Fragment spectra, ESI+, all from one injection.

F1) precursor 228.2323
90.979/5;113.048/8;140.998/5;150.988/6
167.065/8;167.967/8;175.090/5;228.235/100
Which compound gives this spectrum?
Best ion formula, uncertain: C14H30NO+. This scan alone may not settle the call. Elutes at 374 s.

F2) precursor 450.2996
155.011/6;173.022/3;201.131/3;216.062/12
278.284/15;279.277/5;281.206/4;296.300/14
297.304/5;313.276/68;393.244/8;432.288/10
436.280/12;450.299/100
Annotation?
Precursor loses H2O to 432.288. Tentatively the lipid LPE O-17:2 (C22H44NO6P, [M+H]+). This scan alone may not settle the call. Elutes at 361 s.

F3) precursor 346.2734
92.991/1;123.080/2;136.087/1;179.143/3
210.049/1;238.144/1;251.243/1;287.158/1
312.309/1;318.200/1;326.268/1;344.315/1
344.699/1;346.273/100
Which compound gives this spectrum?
Best ion formula, uncertain: C22H36NO2+. This scan alone may not settle the call. Elutes at 382 s.

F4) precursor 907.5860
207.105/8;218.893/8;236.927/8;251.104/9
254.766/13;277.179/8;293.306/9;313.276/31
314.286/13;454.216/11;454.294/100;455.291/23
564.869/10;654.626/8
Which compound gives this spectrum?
Best ion formula, uncertain: C42H89N2O14P2+. This scan alone may not settle the call. Elutes at 354 s.

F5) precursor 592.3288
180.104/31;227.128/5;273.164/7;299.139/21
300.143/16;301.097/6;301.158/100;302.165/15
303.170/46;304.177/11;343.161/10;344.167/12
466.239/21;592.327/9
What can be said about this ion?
Formula candidates: C35H46NO7+ 0.10. Elutes at 363 s.

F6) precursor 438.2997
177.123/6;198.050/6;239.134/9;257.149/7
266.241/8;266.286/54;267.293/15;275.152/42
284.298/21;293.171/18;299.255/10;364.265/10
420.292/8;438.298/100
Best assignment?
Precursor loses H2O to 420.292. Ion formula C23H45KNO4+; adduct and structure open. This ion alone may not settle the call. Elutes at 367 s.

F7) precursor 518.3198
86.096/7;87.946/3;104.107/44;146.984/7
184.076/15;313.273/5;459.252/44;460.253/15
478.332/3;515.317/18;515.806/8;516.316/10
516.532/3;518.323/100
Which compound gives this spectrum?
Fragments: 459.252 C21H41NaO7P+, 313.273 C19H37O3+, 184.076 C12H10NO+, 104.107 C5H14NO+, 86.096 C5H12N+. Tentatively the lipid LPC 16:0 (C24H50NO7P, [M+Na]+). Elutes at 370 s.

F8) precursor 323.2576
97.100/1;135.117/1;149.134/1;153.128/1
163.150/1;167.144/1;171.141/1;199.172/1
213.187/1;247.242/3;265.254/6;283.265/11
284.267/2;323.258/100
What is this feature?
Best ion formula, uncertain: C18H36NaO3+. Elutes at 380 s.

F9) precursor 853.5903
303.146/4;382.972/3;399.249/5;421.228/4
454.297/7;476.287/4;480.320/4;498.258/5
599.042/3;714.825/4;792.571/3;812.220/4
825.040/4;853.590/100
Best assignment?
Ion formula C42H86NaO15+; adduct and structure open. This ion alone may not settle the call. Elutes at 356 s.

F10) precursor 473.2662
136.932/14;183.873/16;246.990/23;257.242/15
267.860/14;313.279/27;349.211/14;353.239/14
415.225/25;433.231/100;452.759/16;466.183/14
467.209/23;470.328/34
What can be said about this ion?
Best ion formula, uncertain: C22H43NaO7P+. This ion alone may not settle the call. Elutes at 355 s.

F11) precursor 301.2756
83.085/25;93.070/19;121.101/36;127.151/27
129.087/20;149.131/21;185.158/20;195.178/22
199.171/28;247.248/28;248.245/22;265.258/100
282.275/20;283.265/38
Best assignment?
Precursor loses H2O to 283.265. Fragment formulas: 283.265 C18H35O2+, 199.171 C12H23O2+, 149.131 C11H17+, 121.101 C9H13+, 93.070 C7H9+, 83.085 C6H11+. Ion formula C18H37O3+; adduct and structure open. Elutes at 379 s.

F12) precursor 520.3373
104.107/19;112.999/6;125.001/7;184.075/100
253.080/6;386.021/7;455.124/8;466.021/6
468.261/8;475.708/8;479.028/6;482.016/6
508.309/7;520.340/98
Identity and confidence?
Peaks explained: 125.001 C2H6O4P+, 104.107 C5H14NO+. Tentatively the lipid LPC 18:2 (C26H50NO7P, [M+H]+). Elutes at 350 s.

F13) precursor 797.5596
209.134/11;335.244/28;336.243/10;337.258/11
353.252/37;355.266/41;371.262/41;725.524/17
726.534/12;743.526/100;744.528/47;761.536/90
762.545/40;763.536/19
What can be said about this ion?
Precursor loses 2 H2O to 761.536, 3 H2O to 743.526. Best ion formula, uncertain: C48H77O9+. Elutes at 370 s.
Possible structures for C48H76O9 [M+H]+ (probability): CC(CCC(=O)OC1CCC2(C)C(C1)CC(O)C1C2CC(O)C2(C)C(C(C)CCC(=O)O)CCC12)C1CCC2C3C(=O)CC4CC(O)CCC4(C)C3CC(O)C12C (in silico): 0.19; none of these: 0.81

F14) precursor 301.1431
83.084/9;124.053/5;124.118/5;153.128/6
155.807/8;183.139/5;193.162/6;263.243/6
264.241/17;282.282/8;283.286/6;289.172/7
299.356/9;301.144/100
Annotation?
Best ion formula, uncertain: C16H22NaO4+. This scan alone may not settle the call. Elutes at 365 s.

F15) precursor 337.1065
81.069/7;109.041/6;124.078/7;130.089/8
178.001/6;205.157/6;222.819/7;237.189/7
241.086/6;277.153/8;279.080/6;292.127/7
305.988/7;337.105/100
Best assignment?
Ion formula C18H18NaO5+; adduct and structure open. This ion alone may not settle the call. Elutes at 373 s.

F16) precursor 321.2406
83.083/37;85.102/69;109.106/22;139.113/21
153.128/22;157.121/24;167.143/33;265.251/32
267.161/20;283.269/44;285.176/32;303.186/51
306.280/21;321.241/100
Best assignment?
Fragments with one fitting formula: 85.102 C6H13+. Elutes at 383 s.

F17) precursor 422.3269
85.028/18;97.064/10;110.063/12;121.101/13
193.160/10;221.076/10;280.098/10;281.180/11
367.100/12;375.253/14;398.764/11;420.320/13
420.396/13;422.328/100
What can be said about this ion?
Ion formula C23H45NNaO4+; adduct and structure open. This ion alone may not settle the call. Elutes at 374 s.

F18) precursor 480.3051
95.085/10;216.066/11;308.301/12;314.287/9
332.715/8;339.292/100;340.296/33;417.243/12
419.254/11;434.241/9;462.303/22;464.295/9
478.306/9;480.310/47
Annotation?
Tentatively the lipid LPE 18:1 (C23H46NO7P, [M+H]+). This scan alone may not settle the call. Elutes at 361 s.

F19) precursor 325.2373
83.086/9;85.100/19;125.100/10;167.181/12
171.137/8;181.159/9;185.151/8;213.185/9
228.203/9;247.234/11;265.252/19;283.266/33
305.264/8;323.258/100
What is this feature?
Best ion formula, uncertain: C17H34NaO4+. This ion alone may not settle the call. Much of the strong signal is not assigned to this ion. Elutes at 377 s.

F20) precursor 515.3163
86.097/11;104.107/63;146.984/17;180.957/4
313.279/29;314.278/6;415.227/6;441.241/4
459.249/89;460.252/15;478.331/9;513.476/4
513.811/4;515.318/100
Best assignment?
Precursor loses C4H8 to 459.249. Fragments with one fitting formula: 104.107 C5H14NO+, 86.097 C5H12N+. Commonly read as 104.107 (choline), though other structures fit. Elutes at 368 s.

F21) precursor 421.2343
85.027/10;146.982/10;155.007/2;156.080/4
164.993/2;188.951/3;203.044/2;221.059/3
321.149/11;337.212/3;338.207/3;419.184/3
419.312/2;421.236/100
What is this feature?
Best ion formula, uncertain: C18H39NaO7P+. Elutes at 356 s.

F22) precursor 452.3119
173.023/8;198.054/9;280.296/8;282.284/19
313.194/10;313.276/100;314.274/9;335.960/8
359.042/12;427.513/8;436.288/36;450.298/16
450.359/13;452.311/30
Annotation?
Best ion formula, uncertain: C22H47NO6P+. This scan alone may not settle the call. Elutes at 374 s.

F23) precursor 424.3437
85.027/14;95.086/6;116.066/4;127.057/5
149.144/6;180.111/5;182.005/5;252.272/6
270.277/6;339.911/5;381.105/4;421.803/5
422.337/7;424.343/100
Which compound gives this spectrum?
Ion formula C25H46NO4+; adduct and structure open. This scan alone may not settle the call. Elutes at 354 s.

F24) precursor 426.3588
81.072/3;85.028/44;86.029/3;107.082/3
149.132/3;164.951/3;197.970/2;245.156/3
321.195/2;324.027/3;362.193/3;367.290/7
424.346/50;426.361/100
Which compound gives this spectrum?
Best ion formula, uncertain: C25H48NO4+. This scan alone may not settle the call. Elutes at 375 s.

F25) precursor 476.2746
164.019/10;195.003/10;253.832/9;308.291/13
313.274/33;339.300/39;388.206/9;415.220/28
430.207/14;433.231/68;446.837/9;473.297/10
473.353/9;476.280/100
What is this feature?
Tentatively the lipid LPE 16:0 (C21H44NO7P, [M+Na]+). Elutes at 352 s.

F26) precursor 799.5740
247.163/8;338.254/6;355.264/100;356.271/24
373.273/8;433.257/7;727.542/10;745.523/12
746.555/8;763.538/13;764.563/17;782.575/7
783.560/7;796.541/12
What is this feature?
Likely formula C48H78O9 ([M+H]+, ion C48H79O9+). This scan alone may not settle the call. Elutes at 353 s.
Possible structures for C48H78O9 [M+H]+ (probability): CC(CCC(=O)OC1CCC2(C)C(C1)CC(O)C1C2CC(O)C2(C)C(C(C)CCC(=O)O)CCC12)C1CCC2C3C(O)CC4CC(O)CCC4(C)C3CC(O)C12C: 0.39; CC(CCC(=O)OC(=O)CCC(C)C1CCC2C3C(O)CC4CC(O)CCC4(C)C3CC(O)C12C)C1CCC2C3C(O)CC4CC(O)CCC4(C)C3CC(O)C12C: 0.06; none of these: 0.55

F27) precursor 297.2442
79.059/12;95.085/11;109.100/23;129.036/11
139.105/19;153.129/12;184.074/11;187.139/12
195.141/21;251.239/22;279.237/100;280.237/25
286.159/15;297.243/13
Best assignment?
Precursor loses CH2O2 to 251.239. Ion formula C18H33O3+; adduct and structure open. Elutes at 372 s.

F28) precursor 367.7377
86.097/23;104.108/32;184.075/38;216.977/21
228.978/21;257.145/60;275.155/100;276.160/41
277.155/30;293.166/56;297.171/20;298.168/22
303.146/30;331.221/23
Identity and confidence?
Fragments with one fitting formula: 104.108 C5H14NO+, 86.097 C5H12N+. Commonly read as 104.108 (choline), though other structures fit. Elutes at 367 s.

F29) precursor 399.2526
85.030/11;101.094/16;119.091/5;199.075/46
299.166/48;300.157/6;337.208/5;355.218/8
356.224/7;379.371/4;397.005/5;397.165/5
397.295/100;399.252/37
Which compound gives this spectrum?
Ion formula C18H40O7P+; adduct and structure open. This scan alone may not settle the call. Much of the strong signal is not assigned to this ion. Elutes at 357 s.

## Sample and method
Source: Homo sapiens
Acquired on: impact
Preparation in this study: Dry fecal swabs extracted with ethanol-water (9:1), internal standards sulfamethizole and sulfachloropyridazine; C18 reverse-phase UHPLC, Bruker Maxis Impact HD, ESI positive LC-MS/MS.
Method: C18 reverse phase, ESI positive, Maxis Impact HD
Extract: ethanol-water (9:1)
Material: feces
Time: day 6
Clinical group: healthy
Project: Malawi Legume Study
Repository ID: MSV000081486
